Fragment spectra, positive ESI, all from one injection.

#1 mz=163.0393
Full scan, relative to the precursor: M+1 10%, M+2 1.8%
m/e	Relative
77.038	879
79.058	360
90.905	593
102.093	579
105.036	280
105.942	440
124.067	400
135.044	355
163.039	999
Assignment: Ion formula probably C9H7O3+. Some main peaks are unassigned, so the spectrum may be mixed. tR 30.5 min. Collision energy 15.

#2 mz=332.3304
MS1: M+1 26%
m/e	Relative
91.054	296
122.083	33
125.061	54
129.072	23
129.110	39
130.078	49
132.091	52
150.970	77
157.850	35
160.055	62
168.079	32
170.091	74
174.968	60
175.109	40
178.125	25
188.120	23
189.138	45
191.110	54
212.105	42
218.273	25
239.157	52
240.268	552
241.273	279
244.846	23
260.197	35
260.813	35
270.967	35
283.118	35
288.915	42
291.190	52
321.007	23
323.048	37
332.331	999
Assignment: Tentatively Benzyl-dimethyl-tetradecylammonium, CCCCCCCCCCCCCC[N+](C)(C)Cc1ccccc1 or a related isomer (C23H42N, [M]+). Class: Benzene and substituted derivatives. Confidence 0.62. tR 30.5 min. Collision energy 15.
Structure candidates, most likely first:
Benzyl-dimethyl-tetradecylammonium, CCCCCCCCCCCCCC[N+](C)(C)Cc1ccccc1 as [M]+: 62%
N-benzylhexadecan-1-amine, CCCCCCCCCCCCCCCCNCc1ccccc1 as [M+H]+: 6%
Piptamine(antibiotic), CCCCCCCCCCCCCCCN(C)Cc1ccccc1 as [M+H]+: 3%
something else: 29%
Peak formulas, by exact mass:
91.054: C7H7+
240.268: C16H34N+ loss of C7H8
332.331: precursor

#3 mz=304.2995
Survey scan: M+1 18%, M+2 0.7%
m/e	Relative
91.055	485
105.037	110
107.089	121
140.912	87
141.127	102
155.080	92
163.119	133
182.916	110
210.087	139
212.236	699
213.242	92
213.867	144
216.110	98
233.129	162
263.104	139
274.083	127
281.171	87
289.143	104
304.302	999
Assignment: Tentatively Benzododecinium, CCCCCCCCCCCC[N+](C)(C)Cc1ccccc1 or a related isomer (C21H38N, [M]+). tR 30.6 min. Collision energy 15.

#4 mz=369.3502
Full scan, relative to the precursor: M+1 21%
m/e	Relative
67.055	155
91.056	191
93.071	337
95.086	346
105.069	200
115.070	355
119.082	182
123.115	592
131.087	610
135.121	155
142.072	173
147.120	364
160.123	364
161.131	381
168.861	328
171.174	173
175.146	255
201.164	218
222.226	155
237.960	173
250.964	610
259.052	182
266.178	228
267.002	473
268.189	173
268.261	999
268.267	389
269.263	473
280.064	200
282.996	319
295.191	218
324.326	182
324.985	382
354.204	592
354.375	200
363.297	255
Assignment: Ion formula probably C27H45+. This spectrum alone may not be enough to confirm it. Some main peaks are unassigned, so the spectrum may be mixed. tR 30.6 min. Collision energy 15.

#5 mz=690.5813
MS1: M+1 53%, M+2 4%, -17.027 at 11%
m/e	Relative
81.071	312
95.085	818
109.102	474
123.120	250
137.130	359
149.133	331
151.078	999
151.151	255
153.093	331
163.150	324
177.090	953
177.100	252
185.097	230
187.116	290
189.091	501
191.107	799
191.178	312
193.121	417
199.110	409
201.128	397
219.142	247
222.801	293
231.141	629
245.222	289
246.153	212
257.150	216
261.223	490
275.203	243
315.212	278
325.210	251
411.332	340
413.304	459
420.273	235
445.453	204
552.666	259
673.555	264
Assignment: Mass differences fit NH3 to 673.555. By mass alone: 149.133 C11H17+, 109.102 C8H13+, 81.071 C6H9+. tR 30.6 min. Collision energy 15.

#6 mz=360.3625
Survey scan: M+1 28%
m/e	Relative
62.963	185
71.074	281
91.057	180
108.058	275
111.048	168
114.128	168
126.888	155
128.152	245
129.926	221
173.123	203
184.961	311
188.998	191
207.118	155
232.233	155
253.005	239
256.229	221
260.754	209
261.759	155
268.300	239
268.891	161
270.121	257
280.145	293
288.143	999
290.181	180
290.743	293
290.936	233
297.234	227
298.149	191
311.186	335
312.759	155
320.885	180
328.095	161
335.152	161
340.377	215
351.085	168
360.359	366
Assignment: By mass alone: 114.128 C7H16N+. tR 30.7 min. Collision energy 15.

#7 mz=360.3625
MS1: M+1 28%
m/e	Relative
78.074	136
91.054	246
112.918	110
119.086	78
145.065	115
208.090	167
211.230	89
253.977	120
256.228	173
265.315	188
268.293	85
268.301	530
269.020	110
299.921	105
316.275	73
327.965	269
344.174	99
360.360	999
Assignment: Tentatively Cetalkonium, CCCCCCCCCCCCCCCC[N+](C)(C)Cc1ccccc1 or a related isomer (C25H46N, [M]+). tR 30.7 min. Collision energy 15.

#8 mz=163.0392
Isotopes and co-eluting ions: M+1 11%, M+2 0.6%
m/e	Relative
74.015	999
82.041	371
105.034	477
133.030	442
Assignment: Ion formula probably C9H7O3+. This scan alone may not settle the call. Confidence 0.75. tR 30.7 min. Collision energy 15.
Structure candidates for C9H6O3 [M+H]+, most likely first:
7H-chromene-2,6-dione, O=C1C=c2ccc(=O)oc2=CC1: 7%
3-methyl-1-benzofuran-4,5-dione, Cc1coc2c1C(=O)C(=O)C=C2: 4%
3-methyl-1-benzofuran-2,6-dione, CC1=C2C=CC(=O)C=C2OC1=O: 3%
something else: 86%
Peak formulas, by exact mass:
105.034: C7H5O+ loss of C2H2O2
133.030: C8H5O2+ loss of CH2O

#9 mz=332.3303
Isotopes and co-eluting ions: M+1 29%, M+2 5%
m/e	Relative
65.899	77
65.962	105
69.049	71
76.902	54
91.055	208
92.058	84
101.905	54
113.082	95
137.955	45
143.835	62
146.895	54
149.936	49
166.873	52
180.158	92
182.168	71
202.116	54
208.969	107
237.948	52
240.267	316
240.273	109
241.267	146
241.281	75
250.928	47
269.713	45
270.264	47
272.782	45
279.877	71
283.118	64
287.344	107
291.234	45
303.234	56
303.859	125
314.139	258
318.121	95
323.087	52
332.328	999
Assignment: Tentatively Benzyl-dimethyl-tetradecylammonium, CCCCCCCCCCCCCC[N+](C)(C)Cc1ccccc1 or a related isomer (C23H42N, [M]+). tR 30.7 min. Collision energy 15.

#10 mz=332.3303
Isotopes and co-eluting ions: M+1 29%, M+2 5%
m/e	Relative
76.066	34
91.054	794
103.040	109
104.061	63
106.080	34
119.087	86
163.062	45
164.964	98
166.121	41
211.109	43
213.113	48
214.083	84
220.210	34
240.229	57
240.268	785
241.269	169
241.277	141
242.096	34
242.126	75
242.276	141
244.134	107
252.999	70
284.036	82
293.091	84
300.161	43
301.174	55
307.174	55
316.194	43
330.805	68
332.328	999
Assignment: Tentatively Benzyl-dimethyl-tetradecylammonium, CCCCCCCCCCCCCC[N+](C)(C)Cc1ccccc1 or a related isomer (C23H42N, [M]+). Confidence 0.56. tR 30.7 min. Collision energy 15.
Structure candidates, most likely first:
Benzyl-dimethyl-tetradecylammonium, CCCCCCCCCCCCCC[N+](C)(C)Cc1ccccc1 as [M]+: 56%
Piptamine(antibiotic), CCCCCCCCCCCCCCCN(C)Cc1ccccc1 as [M+H]+: 9%
N-benzylhexadecan-1-amine, CCCCCCCCCCCCCCCCNCc1ccccc1 as [M+H]+: 6%
something else: 29%
Peak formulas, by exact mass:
91.054: C7H7+
119.087: C9H11+
240.268: C16H34N+ loss of C7H8
332.328: precursor

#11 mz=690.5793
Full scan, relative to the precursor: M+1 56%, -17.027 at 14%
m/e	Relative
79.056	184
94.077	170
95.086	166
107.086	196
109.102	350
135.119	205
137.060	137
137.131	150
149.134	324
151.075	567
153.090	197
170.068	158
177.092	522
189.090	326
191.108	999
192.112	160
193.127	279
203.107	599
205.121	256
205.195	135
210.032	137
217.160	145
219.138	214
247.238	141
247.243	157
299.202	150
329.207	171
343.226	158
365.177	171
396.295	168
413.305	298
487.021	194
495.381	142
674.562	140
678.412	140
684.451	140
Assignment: By mass alone: 109.102 C8H13+, 107.086 C8H11+, 95.086 C7H11+. tR 30.8 min. Collision energy 15.

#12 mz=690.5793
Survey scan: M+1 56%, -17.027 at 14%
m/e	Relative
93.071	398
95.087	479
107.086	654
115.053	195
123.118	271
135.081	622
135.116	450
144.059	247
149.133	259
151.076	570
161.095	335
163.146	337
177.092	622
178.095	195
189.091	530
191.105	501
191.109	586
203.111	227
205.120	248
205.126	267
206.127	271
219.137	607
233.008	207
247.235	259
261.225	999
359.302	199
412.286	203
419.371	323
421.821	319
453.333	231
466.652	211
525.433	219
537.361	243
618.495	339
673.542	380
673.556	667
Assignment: Mass differences fit NH3 to 673.556. By mass alone: 149.133 C11H17+, 123.118 C9H15+, 107.086 C8H11+, 95.087 C7H11+, 93.071 C7H9+. tR 30.8 min. Collision energy 15.

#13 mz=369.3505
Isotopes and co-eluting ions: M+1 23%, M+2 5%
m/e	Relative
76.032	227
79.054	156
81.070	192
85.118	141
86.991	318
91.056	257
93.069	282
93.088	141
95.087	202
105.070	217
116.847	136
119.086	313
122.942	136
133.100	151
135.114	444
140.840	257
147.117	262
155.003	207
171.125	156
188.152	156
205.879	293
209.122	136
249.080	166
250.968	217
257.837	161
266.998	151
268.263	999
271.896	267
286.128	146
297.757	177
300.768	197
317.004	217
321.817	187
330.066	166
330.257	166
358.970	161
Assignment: By mass alone: 119.086 C9H11+, 95.087 C7H11+, 81.070 C6H9+. tR 30.8 min. Collision energy 15.

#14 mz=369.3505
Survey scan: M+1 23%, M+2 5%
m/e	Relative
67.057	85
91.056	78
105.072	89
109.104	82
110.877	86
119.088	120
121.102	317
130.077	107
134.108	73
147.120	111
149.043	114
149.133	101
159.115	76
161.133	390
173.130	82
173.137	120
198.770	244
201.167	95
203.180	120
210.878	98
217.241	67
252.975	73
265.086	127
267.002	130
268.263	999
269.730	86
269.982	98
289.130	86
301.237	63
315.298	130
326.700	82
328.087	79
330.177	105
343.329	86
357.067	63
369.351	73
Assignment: Ion formula probably C27H45+. This spectrum alone may not be enough to confirm it. Some main peaks are unassigned, so the spectrum may be mixed. tR 30.8 min. Collision energy 15.

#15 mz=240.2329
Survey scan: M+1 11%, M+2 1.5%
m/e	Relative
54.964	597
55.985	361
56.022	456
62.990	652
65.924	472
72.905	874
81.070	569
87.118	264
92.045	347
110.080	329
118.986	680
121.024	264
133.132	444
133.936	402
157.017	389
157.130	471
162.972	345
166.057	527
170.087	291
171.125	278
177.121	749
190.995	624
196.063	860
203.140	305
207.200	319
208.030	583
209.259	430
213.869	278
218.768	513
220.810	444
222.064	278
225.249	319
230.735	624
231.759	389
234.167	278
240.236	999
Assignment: By mass alone: 87.118 C6H15+. tR 30.8 min. Collision energy 15.

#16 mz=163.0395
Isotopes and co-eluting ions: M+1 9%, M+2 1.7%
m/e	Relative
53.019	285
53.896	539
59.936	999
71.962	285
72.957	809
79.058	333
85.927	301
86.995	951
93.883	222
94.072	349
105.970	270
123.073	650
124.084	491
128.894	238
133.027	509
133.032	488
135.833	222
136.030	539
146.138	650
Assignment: Ion formula probably C9H7O3+. This scan alone may not settle the call. Some main peaks are unassigned, so the spectrum may be mixed. tR 30.8 min. Collision energy 15.

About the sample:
Acquired on: Waters SYNAPT G2-S
